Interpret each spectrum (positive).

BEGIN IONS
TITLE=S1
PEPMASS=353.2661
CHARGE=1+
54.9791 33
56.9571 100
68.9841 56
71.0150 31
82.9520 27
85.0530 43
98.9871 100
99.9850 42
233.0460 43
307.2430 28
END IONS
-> No annotation. Retention 35.7 min.

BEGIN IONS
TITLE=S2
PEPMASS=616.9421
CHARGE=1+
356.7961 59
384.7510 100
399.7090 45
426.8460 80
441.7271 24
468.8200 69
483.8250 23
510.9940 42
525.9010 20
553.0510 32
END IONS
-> Likely inorganic or metal-containing ion. Retention 35.7 min.

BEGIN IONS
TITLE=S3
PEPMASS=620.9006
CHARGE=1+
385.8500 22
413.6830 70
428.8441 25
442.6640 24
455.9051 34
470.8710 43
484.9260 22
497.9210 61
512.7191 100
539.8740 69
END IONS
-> Likely inorganic or metal-containing ion. Retention 35.7 min.

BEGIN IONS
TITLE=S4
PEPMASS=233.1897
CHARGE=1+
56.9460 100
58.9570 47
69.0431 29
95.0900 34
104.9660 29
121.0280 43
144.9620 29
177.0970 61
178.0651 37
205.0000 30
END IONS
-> Unassigned. Retention 35.7 min.

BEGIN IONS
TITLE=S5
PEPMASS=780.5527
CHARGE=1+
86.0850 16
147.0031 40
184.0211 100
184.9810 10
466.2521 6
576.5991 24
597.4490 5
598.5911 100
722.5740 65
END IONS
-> Ion formula probably C44H79NO8P+. Retention 35.7 min.

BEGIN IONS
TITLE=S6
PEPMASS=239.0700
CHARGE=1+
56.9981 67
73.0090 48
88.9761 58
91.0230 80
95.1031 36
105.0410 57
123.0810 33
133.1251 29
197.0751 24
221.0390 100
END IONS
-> No confident match or formula. Retention 35.7 min.

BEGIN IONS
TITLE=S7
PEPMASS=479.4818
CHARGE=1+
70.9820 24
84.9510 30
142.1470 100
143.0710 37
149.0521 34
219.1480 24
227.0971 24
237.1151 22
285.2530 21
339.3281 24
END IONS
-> No confident match or formula. Retention 35.7 min.

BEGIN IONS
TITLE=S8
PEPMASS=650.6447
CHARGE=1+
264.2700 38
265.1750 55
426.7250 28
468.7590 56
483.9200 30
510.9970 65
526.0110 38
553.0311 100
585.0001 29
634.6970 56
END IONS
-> Ion formula probably C42H84NO3+. Much of the strong signal is not assigned to this ion. Retention 35.7 min.

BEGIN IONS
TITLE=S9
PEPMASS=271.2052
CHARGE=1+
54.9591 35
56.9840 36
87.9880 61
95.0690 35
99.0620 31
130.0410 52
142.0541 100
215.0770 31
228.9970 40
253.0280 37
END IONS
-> Not annotated. Retention 35.7 min.

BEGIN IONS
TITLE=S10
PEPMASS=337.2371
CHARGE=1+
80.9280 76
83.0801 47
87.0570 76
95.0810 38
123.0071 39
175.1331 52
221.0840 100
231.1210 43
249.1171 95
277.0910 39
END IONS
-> Ion formula probably C20H33O4+. Retention 35.7 min.

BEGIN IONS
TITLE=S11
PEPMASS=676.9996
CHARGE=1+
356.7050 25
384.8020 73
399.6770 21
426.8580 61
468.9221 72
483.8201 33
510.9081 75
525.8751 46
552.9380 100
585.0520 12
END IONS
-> Likely inorganic or metal-containing ion. Retention 35.8 min.

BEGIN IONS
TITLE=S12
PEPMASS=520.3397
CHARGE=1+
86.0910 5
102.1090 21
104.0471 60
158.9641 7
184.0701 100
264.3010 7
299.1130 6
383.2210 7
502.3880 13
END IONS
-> Ion formula probably C26H51NO7P+. Retention 35.8 min.

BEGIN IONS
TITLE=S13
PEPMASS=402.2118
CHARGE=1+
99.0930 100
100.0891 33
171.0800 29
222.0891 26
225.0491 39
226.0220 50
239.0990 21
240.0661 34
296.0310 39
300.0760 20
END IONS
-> Likely siloxane background ion. This scan alone may not settle the call. Retention 35.7 min.

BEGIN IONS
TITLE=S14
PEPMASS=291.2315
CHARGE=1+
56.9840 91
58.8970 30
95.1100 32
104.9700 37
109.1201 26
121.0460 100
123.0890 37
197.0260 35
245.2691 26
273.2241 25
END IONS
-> Ion formula probably C19H31O2+. Much of the strong signal is not assigned to this ion. Retention 35.8 min.

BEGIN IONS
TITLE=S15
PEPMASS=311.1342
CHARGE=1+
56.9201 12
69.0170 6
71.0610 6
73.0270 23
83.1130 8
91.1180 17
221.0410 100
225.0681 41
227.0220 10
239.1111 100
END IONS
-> Likely siloxane background ion. This scan alone may not settle the call. Retention 35.8 min.

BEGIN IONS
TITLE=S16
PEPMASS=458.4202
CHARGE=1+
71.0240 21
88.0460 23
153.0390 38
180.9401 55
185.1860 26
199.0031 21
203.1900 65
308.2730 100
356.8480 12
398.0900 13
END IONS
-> Ion formula probably C27H56NO4+. Much of the strong signal is not assigned to this ion. Retention 35.7 min.

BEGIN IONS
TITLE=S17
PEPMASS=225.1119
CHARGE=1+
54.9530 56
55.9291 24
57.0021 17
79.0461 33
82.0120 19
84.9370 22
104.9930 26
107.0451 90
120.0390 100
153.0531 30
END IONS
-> Ion formula C12H17O4+; adduct and structure open. This scan alone may not settle the call. Much of the strong signal is not assigned to this ion. Retention 35.8 min.

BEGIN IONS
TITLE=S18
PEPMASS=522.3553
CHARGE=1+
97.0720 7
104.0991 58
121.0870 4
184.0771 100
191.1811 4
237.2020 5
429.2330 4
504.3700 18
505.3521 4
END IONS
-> Ion formula probably C26H53NO7P+. Retention 35.7 min.

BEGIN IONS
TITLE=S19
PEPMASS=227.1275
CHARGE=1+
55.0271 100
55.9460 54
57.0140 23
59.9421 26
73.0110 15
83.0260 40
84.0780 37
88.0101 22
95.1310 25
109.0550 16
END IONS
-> Ion formula C12H19O4+; adduct and structure open. This scan alone may not settle the call. Much of the strong signal is not assigned to this ion. Retention 35.8 min.

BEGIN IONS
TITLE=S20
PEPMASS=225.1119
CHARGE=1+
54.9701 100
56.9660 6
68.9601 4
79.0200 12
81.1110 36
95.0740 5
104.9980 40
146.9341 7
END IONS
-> Ion formula C12H17O4+; adduct and structure open. This scan alone may not settle the call. Retention 35.7 min.

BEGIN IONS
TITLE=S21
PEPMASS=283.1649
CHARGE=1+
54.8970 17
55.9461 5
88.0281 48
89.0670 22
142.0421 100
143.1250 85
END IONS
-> Ion formula probably C14H23N2O4+. This scan alone may not settle the call. Retention 35.7 min.

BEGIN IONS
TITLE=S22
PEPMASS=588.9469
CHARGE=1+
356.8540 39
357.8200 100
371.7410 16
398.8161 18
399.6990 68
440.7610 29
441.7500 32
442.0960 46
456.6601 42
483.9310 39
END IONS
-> Likely inorganic or metal-containing ion. Retention 35.7 min.

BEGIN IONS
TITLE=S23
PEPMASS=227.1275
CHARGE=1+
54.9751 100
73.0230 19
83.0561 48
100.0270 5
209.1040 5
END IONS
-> Ion formula C12H19O4+; adduct and structure open. This scan alone may not settle the call. Much of the strong signal is not assigned to this ion. Retention 35.7 min.

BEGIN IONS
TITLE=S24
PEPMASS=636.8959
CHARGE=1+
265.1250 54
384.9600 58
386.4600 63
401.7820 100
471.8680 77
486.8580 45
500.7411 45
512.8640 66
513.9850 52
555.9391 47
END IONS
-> Likely inorganic or metal-containing ion. Retention 35.8 min.

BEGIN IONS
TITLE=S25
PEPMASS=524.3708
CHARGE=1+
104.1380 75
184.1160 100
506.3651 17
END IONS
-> Ion formula C26H55NO7P+; adduct and structure open. This scan alone may not settle the call. Much of the strong signal is not assigned to this ion. Retention 35.7 min.

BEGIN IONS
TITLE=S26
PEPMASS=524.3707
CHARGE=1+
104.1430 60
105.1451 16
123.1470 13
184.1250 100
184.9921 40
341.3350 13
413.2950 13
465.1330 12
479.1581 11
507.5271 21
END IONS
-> Ion formula probably C26H55NO7P+. Much of the strong signal is not assigned to this ion. Retention 35.7 min.

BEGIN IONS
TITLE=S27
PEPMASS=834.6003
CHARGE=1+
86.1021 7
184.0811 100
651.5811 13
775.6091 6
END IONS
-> Ion formula probably C48H85NO8P+. This scan alone may not settle the call. Retention 35.7 min.

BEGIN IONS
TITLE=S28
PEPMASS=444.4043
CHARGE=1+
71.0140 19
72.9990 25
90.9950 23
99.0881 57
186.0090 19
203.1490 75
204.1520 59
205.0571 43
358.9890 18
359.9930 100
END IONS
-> Ion formula probably C26H54NO4+. This scan alone may not settle the call. Much of the strong signal is not assigned to this ion. Retention 35.7 min.

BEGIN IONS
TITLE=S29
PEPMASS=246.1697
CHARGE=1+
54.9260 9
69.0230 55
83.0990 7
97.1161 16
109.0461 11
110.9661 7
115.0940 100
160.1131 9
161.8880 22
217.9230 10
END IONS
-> Ion formula probably C12H24NO4+. Much of the strong signal is not assigned to this ion. Retention 35.7 min.

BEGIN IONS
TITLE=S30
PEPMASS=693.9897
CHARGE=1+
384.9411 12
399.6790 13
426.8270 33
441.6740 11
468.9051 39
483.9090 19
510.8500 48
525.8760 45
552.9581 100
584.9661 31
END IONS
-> Likely inorganic or metal-containing ion. Retention 35.7 min.

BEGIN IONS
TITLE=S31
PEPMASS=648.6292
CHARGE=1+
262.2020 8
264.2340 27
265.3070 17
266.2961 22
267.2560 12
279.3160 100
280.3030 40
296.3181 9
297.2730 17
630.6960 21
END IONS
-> Ion formula probably C42H82NO3+. Much of the strong signal is not assigned to this ion. Retention 35.7 min.

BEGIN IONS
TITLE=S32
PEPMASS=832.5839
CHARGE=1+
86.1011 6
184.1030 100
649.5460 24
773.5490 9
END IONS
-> Ion formula C48H83NO8P+; adduct and structure open. This scan alone may not settle the call. Much of the strong signal is not assigned to this ion. Retention 35.7 min.

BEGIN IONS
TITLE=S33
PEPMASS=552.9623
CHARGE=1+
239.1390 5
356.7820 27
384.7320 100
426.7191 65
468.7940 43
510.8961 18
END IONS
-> Likely inorganic or metal-containing ion. Retention 35.7 min.

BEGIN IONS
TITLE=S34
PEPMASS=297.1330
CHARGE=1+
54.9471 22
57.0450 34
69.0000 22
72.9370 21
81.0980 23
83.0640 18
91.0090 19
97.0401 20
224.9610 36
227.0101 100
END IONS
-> Unassigned. Retention 35.8 min.

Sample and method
Organism: Homo sapiens
Mass spectrometer: Orbitrap Eclipse
Preparation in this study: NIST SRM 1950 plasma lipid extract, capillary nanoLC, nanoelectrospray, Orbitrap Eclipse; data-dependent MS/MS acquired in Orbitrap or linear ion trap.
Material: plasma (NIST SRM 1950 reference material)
Method: MS/MS in quadrupole linear ion trap
Project: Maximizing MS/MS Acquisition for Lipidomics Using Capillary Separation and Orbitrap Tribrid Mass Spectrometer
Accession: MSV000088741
